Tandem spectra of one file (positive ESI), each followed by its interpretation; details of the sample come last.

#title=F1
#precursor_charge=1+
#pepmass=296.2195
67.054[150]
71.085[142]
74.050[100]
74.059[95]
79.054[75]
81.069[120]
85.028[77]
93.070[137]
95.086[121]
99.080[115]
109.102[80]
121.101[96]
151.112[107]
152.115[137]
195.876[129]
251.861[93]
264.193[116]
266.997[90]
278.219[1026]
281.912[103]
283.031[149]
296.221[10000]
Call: Likely inorganic or metal-containing ion. A better scan would help confirm this. Eluted at 797 s. Energy setting: 32.

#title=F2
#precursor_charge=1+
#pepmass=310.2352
278.209[10000] C15H29NNaO2+ loss of CH4O
310.235[7295] C16H33NNaO3+ (precursor)
Call: [M+Na]+ of C16H33NO3; a weak lead is Lauryl diethanolamide, CCCCCCCCCCCC(=O)N(CCO)CCO or something close to it. Another ion of the same compound would help confirm this. Eluted at 797 s. Energy setting: 32.

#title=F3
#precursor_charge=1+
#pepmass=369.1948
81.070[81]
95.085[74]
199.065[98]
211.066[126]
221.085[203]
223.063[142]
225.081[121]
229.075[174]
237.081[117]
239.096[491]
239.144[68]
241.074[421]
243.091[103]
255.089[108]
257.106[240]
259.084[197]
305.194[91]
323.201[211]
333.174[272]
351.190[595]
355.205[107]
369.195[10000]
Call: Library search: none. Formula: undetermined. Losses from the precursor: 2 H2O to 333.174. Low-mass fragments fit 95.085 C7H11+, 81.070 C6H9+. Eluted at 798 s. Energy setting: 32.

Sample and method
Source: Homo sapiens
MS platform: Thermo Q Exactive HF-X Orbitrap
Run details: material: seminal plasma; birth outcome: Live birth; clinical group: low semen quality; chromatography: Reversed phase; Acquity UPLC HSS T3 C18 (100 x 2.1mm, 1.8um)
Study: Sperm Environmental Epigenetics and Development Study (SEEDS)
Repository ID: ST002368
